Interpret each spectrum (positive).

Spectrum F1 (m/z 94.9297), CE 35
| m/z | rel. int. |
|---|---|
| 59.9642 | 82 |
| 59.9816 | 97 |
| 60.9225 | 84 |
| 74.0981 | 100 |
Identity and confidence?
Likely inorganic or metal-containing ion. Confidence 0.65. Observed at 881 s.

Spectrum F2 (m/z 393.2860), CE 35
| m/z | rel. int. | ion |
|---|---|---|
| 88.0086 | 11 |  |
| 93.0249 | 10 |  |
| 108.8858 | 8 |  |
| 149.9780 | 10 |  |
| 149.9921 | 16 |  |
| 149.9993 | 9 |  |
| 150.0061 | 9 |  |
| 316.8190 | 9 |  |
| 339.1938 | 8 |  |
| 376.2608 | 100 | C21H34N3O3+ loss of NH3 |
What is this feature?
Tentatively CC(C)(C)C(=O)Nc1cc(NC(=O)C(C)(C)C)cc(NC(=O)C(C)(C)C)c1 (C21H33N3O3, [M+NH4]+). Likely class: Benzene and substituted derivatives. A better scan would help confirm this. Confidence 0.56. Observed at 884 s.
Candidates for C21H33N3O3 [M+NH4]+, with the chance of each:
56% CC(C)(C)C(=O)Nc1cc(NC(=O)C(C)(C)C)cc(NC(=O)C(C)(C)C)c1
44% none of these

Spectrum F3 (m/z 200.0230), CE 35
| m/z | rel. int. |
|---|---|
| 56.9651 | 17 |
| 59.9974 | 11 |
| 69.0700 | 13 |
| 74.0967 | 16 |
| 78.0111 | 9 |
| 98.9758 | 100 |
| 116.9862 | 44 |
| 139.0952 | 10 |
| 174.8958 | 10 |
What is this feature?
Likely inorganic or metal-containing ion. Confidence 0.80. Observed at 878 s.

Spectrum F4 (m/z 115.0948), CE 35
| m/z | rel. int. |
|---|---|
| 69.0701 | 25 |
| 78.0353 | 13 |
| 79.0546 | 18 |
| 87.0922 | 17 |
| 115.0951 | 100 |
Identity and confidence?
The ion is C6H12NO+. The selected precursor is its M+1 isotope peak. Confidence 0.98. The spectrum may be mixed. Observed at 878 s.

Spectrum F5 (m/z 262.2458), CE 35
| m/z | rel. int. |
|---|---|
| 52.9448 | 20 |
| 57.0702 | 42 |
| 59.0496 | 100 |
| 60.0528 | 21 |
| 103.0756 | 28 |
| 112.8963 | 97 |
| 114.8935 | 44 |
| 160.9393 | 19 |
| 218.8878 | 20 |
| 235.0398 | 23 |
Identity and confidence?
The ion is C15H33O3+. The selected precursor is its M+1 isotope peak. Observed at 879 s.

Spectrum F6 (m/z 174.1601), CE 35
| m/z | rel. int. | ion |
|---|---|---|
| 58.0655 | 12 | C3H8N+ |
| 67.0849 | 2 |  |
| 67.9708 | 2 |  |
| 70.8804 | 2 |  |
| 72.0447 | 9 | C3H6NO+ |
| 100.0762 | 100 | C5H10NO+ loss of C3H10N2 |
| 132.0813 | 3 |  |
| 156.1501 | 10 | C8H18N3+ loss of H2O |
| 157.1342 | 8 | C8H17N2O+ loss of NH3 |
| 174.1609 | 20 | precursor |
Annotation?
Tentatively N-[3-(3-aminopropylamino)propyl]acetamide, CC(=O)NCCCNCCCN (C8H19N3O, [M+H]+). Likely class: Carboxylic acids and derivatives. Confidence 0.52. Observed at 883 s.
Candidates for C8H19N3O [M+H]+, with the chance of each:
52% N-[3-(3-aminopropylamino)propyl]acetamide, CC(=O)NCCCNCCCN
48% none of these

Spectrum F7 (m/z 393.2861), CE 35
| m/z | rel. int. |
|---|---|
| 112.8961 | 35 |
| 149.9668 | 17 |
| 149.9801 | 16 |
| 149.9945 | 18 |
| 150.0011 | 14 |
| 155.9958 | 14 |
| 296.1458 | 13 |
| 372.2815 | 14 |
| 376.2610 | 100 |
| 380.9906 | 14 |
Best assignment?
Ion formula probably C21H37N4O3+. A better scan would help confirm this. Some main peaks are unassigned, so the spectrum may be mixed. Observed at 878 s.

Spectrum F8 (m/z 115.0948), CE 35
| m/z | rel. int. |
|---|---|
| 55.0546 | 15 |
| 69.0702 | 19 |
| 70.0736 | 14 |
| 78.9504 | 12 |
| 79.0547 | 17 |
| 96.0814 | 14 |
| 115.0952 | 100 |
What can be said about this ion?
Tentatively Caprolactam, OC1=NCCCCC1 (C6H11NO, [M+H]+). The selected precursor is its M+1 isotope peak. Confidence 0.68. The spectrum may be mixed. Observed at 883 s.

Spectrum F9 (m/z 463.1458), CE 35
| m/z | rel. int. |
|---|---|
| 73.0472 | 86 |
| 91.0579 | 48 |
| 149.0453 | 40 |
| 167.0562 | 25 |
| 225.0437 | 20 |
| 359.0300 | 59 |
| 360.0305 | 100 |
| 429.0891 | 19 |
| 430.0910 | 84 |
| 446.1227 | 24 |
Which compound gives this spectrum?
Likely siloxane background ion. Confidence 0.95. Observed at 879 s.

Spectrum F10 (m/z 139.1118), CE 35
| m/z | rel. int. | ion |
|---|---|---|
| 60.0552 | 13 |  |
| 69.0339 | 100 | C4H5O+ loss of C5H10 |
| 85.9647 | 12 |  |
| 97.0651 | 12 | C6H9O+ loss of C3H6 |
| 120.0517 | 11 |  |
| 139.1123 | 64 | precursor |
What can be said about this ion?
[M+H]+ of C9H14O; a weak lead is Isophorone, CC1=CC(=O)CC(C)(C)C1 or something close to it. Confidence 0.53. Observed at 881 s.
Candidates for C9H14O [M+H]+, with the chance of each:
48% Isophorone, CC1=CC(=O)CC(C)(C)C1
3% Nona-2,5-dien-4-one, CC=CC(=O)C=CCCC
49% none of these

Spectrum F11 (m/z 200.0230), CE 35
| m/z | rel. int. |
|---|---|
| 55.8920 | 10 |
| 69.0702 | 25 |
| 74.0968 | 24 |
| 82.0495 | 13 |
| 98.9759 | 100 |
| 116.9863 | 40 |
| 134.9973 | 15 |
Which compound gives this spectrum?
Likely inorganic or metal-containing ion. Confidence 0.80. Observed at 883 s.

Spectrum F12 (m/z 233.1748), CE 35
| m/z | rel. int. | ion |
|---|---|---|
| 57.0339 | 100 | C3H5O+ |
| 59.0495 | 39 | C3H7O+ |
| 60.0680 | 8 |  |
| 61.9053 | 8 |  |
| 70.0294 | 8 |  |
| 114.9516 | 8 |  |
| 147.0507 | 8 |  |
| 181.9517 | 10 |  |
| 186.1359 | 8 |  |
| 207.8971 | 9 |  |
Identity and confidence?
Ion formula probably C12H25O4+. Confidence 0.87. Observed at 879 s.

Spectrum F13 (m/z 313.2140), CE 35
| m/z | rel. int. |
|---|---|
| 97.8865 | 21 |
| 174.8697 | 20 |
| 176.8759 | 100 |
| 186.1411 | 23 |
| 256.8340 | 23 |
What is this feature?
The ion is C16H34KO3+. Another ion of the same compound would help confirm this. Some main peaks are unassigned, so the spectrum may be mixed. Observed at 881 s.

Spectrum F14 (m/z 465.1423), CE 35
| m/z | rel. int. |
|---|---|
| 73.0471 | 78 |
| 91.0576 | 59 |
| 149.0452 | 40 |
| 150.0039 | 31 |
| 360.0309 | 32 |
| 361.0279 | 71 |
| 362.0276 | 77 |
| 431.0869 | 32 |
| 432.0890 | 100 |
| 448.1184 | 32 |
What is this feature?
Likely metal adduct ion. Confidence 0.81. Observed at 882 s.

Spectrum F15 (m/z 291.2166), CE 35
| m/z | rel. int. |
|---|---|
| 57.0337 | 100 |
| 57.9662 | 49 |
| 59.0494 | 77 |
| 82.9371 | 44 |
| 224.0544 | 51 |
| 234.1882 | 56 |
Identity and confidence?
Ion formula probably C15H31O5+. Some main peaks are unassigned, so the spectrum may be mixed. Observed at 883 s.

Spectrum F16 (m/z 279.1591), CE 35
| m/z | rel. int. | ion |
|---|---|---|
| 57.0703 | 18 | C4H9+ |
| 59.0495 | 30 | C3H7O+ |
| 60.0527 | 4 |  |
| 71.0857 | 7 | C5H11+ |
| 85.1014 | 6 | C6H13+ |
| 103.0759 | 15 | C5H11O2+ |
| 104.0791 | 4 |  |
| 149.0239 | 100 | C8H5O3+ |
| 201.0468 | 5 |  |
| 219.0574 | 8 |  |
Identity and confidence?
Ion C16H23O4+, likely [M+H]+ of C16H22O4; structure open. Likely class: Benzene and substituted derivatives. Confidence 0.82. Observed at 879 s.
Candidates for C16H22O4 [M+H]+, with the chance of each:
19% Octyl hydrogen phthalate, CCCCCCCCOC(=O)c1ccccc1C(=O)O
8% Diisobutyl phthalate, CC(C)COC(=O)c1ccccc1C(=O)OCC(C)C
7% Dibutyl phthalate, CCCCOC(=O)c1ccccc1C(=O)OCCCC
66% none of these

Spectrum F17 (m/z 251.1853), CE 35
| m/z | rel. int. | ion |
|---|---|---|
| 57.0338 | 15 | C3H5O+ |
| 59.0495 | 100 | C3H7O+ |
| 86.0173 | 5 |  |
| 91.8987 | 6 |  |
| 114.0289 | 6 |  |
| 117.0914 | 12 | C6H13O2+ |
| 176.8758 | 12 |  |
Identity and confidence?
Tentatively Tetrapropylene glycol, CC(O)COC(C)COC(C)COC(C)CO (C12H26O5, [M+H]+). Likely class: Organooxygen compounds. Confidence 0.53. Observed at 883 s.
Candidates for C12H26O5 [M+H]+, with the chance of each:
53% Tetrapropylene glycol, CC(O)COC(C)COC(C)COC(C)CO
6% CC(O)COC(C)COCC(C)OCC(C)O
5% 1-[2-[2-(2-hydroxypropoxy)propoxy]propoxy]propan-2-ol, CC(O)COCC(C)OCC(C)OCC(C)O
5% CC(O)COCC(C)OC(C)COCC(C)O
5% 3-[3-[3-(3-hydroxypropoxy)propoxy]propoxy]propan-1-ol, OCCCOCCCOCCCOCCCO
26% none of these

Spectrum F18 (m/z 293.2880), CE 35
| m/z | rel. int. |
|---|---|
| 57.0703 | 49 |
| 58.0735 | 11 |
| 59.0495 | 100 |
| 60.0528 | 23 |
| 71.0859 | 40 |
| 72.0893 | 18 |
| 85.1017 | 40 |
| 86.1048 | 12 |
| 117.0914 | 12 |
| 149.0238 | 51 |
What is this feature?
Ion C16H38NO3+, likely [M+NH4]+ of C16H34O3; structure open. The selected precursor is its M+1 isotope peak. Confidence 0.89. Observed at 880 s.

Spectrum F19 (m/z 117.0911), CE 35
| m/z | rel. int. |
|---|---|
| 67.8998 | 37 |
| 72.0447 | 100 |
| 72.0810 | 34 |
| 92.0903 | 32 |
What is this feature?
Ion C6H13O2+, likely [M+H]+ of C6H12O2; structure open. Some main peaks are unassigned, so the spectrum may be mixed. Observed at 885 s.

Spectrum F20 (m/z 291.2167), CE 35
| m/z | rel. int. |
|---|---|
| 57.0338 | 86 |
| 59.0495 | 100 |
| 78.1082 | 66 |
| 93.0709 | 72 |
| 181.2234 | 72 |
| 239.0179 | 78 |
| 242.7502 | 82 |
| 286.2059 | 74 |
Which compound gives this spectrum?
Ion formula probably C15H31O5+. Some main peaks are unassigned, so the spectrum may be mixed. Observed at 878 s.

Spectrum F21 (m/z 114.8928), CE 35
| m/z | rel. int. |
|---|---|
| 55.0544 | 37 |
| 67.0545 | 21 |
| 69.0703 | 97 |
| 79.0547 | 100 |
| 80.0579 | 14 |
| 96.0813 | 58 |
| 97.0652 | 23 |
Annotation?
No annotation. The spectrum may be mixed. Observed at 881 s.

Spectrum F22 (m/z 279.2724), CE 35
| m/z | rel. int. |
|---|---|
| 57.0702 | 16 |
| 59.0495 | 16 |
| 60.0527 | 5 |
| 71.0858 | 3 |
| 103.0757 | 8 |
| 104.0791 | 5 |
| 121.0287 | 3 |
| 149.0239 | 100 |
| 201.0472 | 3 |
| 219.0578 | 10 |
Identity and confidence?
The ion is C15H36NO3+. The selected precursor is its M+1 isotope peak. The spectrum may be mixed. Observed at 878 s.

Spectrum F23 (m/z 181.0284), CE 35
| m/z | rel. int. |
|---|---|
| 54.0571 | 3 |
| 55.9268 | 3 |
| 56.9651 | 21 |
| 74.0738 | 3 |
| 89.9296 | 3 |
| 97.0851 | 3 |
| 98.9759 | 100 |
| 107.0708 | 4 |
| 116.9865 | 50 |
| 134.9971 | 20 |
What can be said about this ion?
Likely inorganic or metal-containing ion. Confidence 0.80. Observed at 881 s.

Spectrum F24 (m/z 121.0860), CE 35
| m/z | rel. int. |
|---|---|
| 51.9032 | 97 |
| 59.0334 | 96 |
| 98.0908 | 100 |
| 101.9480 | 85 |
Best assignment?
Ion formula probably C5H13O3+. Some main peaks are unassigned, so the spectrum may be mixed. Observed at 880 s.

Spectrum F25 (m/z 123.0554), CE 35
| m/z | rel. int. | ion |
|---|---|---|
| 80.0500 | 88 | C5H6N+ loss of HNCO |
| 93.0828 | 17 |  |
| 96.0448 | 21 | C5H6NO+ loss of HCN |
| 123.0558 | 100 | precursor |
Best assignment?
Tentatively Nicotinamide, NC(=O)c1cccnc1 (C6H6N2O, [M+H]+). Confidence 0.50. Observed at 881 s.
Candidates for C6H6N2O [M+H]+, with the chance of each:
50% Nicotinamide, NC(=O)c1cccnc1
19% Isonicotinamide, NC(=O)c1ccncc1
31% none of these

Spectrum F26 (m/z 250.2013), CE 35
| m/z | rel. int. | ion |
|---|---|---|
| 56.0581 | 9 |  |
| 57.0339 | 100 | C3H5O+ |
| 59.0496 | 38 | C3H7O+ |
| 59.0508 | 8 |  |
| 62.9755 | 8 |  |
| 66.0377 | 8 |  |
| 94.9299 | 10 |  |
| 99.0809 | 10 | C6H11O+ |
| 157.1233 | 12 | C9H17O2+ loss of C3H11NO2 |
| 176.8758 | 26 |  |
Which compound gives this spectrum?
Ion formula probably C12H28NO4+. Confidence 0.67. Observed at 885 s.
Candidates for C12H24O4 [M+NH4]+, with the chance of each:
31% C=CCOCC(C)OCC(C)OCC(C)O
5% 2-[2-(2-prop-2-enoxypropoxy)propoxy]propan-1-ol, C=CCOC(C)COC(C)COC(C)CO
64% none of these

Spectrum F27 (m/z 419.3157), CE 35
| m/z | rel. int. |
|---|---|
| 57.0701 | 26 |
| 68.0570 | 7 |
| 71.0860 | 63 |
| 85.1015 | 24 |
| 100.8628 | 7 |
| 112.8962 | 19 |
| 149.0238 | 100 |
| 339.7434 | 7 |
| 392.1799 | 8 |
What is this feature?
Formula candidates: C26H43O4+ 0.79. Assuming C26H43O4+: fragments: 149.0238 C8H5O3+, 85.1015 C6H13+, 71.0860 C5H11+, 57.0701 C4H9+. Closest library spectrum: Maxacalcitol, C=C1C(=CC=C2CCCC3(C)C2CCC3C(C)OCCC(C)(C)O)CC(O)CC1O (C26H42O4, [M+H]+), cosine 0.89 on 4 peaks; too weak to name it. Observed at 879 s.

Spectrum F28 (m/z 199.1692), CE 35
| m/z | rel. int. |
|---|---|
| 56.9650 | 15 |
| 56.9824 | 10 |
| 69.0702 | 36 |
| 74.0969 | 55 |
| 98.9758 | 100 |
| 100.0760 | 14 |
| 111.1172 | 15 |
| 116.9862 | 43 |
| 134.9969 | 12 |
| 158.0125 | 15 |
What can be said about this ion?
Ion formula probably C12H23O2+. Some main peaks are unassigned, so the spectrum may be mixed. The spectrum may be mixed. Observed at 881 s.

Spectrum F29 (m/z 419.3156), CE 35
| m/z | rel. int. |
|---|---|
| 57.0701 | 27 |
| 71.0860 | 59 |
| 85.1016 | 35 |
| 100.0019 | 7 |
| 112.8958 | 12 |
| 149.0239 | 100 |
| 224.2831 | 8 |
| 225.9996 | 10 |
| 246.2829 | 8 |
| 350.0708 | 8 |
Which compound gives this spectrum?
Formula candidates: C26H43O4+ 0.73. The first would be C26H42O4 as [M+H]+. Assuming C26H43O4+: peaks explained: 149.0239 C8H5O3+, 85.1016 C6H13+, 71.0860 C5H11+, 57.0701 C4H9+. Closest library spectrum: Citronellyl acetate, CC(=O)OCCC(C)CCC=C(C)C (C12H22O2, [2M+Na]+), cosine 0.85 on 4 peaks; too weak to name it. Observed at 884 s.

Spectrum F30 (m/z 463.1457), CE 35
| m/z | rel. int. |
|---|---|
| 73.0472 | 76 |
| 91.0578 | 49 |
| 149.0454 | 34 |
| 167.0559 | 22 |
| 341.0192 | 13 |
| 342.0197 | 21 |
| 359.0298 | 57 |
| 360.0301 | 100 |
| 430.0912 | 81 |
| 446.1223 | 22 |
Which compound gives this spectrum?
Likely siloxane background ion. Confidence 0.95. Observed at 886 s.

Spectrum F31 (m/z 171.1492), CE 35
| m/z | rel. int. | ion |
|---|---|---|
| 55.0545 | 28 | C4H7+ |
| 62.0870 | 20 |  |
| 69.0702 | 18 | C5H9+ |
| 72.0448 | 100 | C3H6NO+ loss of C6H13N |
| 78.9520 | 14 |  |
| 83.0859 | 26 | C6H11+ loss of C3H8N2O |
| 89.0711 | 47 | C3H9N2O+ loss of C6H10 |
| 171.1498 | 35 | precursor |
Which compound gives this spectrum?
Ion C9H19N2O+, likely [M+H]+ of C9H18N2O; structure open. Confidence 0.87. Observed at 881 s.
Candidates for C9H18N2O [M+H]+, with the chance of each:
13% 3-Cyclohexyl-1,1-dimethylurea, CN(C)C(=O)NC1CCCCC1
87% none of these

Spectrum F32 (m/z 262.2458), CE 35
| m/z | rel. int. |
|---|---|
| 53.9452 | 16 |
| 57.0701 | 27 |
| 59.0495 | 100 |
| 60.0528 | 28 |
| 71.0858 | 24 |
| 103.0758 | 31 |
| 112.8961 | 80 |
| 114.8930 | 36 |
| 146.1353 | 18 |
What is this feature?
Ion C15H33O3+, likely [M+H]+ of C15H32O3; structure open. Likely class: Organooxygen compounds. The selected precursor is its M+1 isotope peak. Confidence 0.89. Observed at 885 s.

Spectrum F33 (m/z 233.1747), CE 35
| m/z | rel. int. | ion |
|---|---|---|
| 57.0339 | 100 | C3H5O+ |
| 59.0494 | 42 | C3H7O+ |
| 79.8784 | 10 |  |
| 126.1539 | 11 |  |
| 132.8405 | 9 |  |
| 201.8394 | 11 |  |
| 213.8121 | 9 |  |
What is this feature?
Ion formula probably C12H25O4+. Confidence 0.87. Observed at 884 s.
Candidates, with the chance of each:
4% Tetrapropylene glycol, CC(O)COC(C)COC(C)COC(C)CO as [M+H-H2O]+
4% 3-[3-(3-prop-2-enoxypropoxy)propoxy]propan-1-ol, C=CCOCCCOCCCOCCCO as [M+H]+
3% CC=COC(C)COCC(C)OCC(C)O as [M+H]+ (in silico)
89% none of these

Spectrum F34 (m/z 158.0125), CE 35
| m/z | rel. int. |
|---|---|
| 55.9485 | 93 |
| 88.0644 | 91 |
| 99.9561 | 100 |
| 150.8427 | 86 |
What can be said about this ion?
Likely inorganic or metal-containing ion. Confidence 0.65. Observed at 881 s.

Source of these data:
Source: Vibrio cholerae
Instrument: Thermo Fusion Orbitrap
Study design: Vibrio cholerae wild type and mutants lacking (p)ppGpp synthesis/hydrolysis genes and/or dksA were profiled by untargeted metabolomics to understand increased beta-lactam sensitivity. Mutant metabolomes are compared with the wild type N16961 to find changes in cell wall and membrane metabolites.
Method: hilic pos
Strain: N16961 background
Material: bacterial cells
Sample: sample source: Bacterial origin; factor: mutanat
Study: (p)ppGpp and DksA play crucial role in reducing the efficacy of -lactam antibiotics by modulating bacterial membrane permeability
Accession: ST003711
